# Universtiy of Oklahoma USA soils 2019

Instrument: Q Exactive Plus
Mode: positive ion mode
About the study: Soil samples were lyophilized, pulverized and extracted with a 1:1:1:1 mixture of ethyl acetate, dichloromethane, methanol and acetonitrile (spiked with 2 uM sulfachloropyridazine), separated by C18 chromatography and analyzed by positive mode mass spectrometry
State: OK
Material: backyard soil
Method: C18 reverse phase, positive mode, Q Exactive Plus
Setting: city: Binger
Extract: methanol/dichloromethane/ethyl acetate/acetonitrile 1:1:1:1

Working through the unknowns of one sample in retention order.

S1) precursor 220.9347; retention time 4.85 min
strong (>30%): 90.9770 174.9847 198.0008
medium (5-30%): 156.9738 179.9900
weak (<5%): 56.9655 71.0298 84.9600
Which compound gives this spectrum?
Reads as inorganic or metal-containing ion. Estimated probability 0.80.

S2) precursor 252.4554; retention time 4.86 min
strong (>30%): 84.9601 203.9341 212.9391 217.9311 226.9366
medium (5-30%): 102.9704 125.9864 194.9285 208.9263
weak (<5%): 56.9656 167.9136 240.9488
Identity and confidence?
Reads as inorganic or metal-containing ion. Estimated probability 0.80.

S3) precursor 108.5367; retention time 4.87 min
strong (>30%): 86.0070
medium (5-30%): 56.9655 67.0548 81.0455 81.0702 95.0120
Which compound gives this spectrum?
No formula scored well. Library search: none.

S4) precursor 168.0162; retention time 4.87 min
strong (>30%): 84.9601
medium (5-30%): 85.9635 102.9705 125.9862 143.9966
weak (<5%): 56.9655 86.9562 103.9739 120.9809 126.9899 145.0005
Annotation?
Reads as inorganic or metal-containing ion. Estimated probability 0.80.

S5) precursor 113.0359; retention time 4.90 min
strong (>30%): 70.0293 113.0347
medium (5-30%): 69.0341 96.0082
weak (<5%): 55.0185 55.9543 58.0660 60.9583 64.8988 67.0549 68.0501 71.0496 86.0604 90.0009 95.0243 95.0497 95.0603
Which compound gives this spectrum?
[M+H]+ of C4H4N2O2; best candidate, uncertain: Uracil, O=c1cc[nH]c(=O)[nH]1. Estimated probability 0.52.
Possible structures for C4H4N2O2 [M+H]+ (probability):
  0.52 Uracil, O=c1cc[nH]c(=O)[nH]1
  0.48 not listed
Assigned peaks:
  113.0347 precursor
  96.0082 C4H2NO2+ loss of NH3
  95.0243 C4H3N2O+ loss of H2O
  70.0293 C3H4NO+ loss of HNCO

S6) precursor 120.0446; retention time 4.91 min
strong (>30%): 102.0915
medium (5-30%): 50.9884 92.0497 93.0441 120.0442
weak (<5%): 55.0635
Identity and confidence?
Fragments with one fitting formula: 92.0497 C6H6N+. No formula scored well. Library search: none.

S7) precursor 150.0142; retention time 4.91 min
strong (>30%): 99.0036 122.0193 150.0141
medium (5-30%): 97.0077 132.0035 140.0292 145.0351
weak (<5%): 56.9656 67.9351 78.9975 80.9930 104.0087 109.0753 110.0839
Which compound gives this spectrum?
Precursor loses H2O to 132.0035, CO to 122.0193. No formula scored well. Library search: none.

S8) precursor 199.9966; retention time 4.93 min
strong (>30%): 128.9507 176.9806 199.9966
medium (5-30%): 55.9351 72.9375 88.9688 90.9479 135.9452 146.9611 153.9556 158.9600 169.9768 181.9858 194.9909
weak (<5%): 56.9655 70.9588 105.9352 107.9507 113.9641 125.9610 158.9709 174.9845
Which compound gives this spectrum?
Reads as inorganic or metal-containing ion. Estimated probability 0.80.

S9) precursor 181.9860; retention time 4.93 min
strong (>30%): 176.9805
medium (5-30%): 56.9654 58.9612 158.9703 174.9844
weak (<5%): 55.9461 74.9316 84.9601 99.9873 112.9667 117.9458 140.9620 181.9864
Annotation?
Reads as inorganic or metal-containing ion. Estimated probability 0.80.

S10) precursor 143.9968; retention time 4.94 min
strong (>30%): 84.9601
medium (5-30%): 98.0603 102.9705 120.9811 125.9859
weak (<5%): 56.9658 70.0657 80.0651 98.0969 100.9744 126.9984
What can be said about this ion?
Reads as calcium adduct ion (CaC3H6NO3+). Estimated probability 0.58.

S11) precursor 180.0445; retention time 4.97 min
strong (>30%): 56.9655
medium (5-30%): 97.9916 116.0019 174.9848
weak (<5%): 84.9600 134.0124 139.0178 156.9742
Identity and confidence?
Reads as calcium adduct ion (CaC6H10N3O+). Estimated probability 0.59.

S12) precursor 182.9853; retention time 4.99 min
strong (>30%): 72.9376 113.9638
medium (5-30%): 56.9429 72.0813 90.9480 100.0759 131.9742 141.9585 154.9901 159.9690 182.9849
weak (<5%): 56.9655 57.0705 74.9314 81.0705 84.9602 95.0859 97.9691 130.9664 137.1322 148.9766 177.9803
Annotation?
Reads as inorganic or metal-containing ion. Estimated probability 0.80.

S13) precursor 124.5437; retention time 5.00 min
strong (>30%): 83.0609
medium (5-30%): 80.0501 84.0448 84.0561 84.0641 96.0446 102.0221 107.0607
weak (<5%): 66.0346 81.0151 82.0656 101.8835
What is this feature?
No formula scored well. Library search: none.

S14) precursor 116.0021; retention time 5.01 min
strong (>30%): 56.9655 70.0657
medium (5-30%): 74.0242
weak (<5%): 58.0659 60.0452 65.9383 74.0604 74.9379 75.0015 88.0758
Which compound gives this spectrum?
No formula scored well. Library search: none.

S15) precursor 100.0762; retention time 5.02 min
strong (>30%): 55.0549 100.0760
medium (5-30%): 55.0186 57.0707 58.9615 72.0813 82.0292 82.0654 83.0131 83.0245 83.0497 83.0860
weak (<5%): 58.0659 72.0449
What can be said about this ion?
Ion C5H10NO+, likely [M+H]+ of C5H9NO; structure open. Estimated probability 0.72.
Assigned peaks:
  100.0760 precursor
  83.0497 C5H7O+ loss of NH3
  82.0654 C5H8N+ loss of H2O
  72.0813 C4H10N+ loss of CO
  72.0449 C3H6NO+ loss of C2H4
  58.0659 C3H8N+ loss of C2H2O
  57.0707 C4H9+ loss of HNCO
  55.0549 C4H7+ loss of CH3NO
  55.0186 C3H3O+ loss of C2H7N

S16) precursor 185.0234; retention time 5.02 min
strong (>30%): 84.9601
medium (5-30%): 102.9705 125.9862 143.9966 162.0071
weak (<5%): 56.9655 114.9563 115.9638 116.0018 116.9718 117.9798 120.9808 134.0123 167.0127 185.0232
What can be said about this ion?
Reads as calcium adduct ion (CaC5H9N2O3+). Estimated probability 0.93.
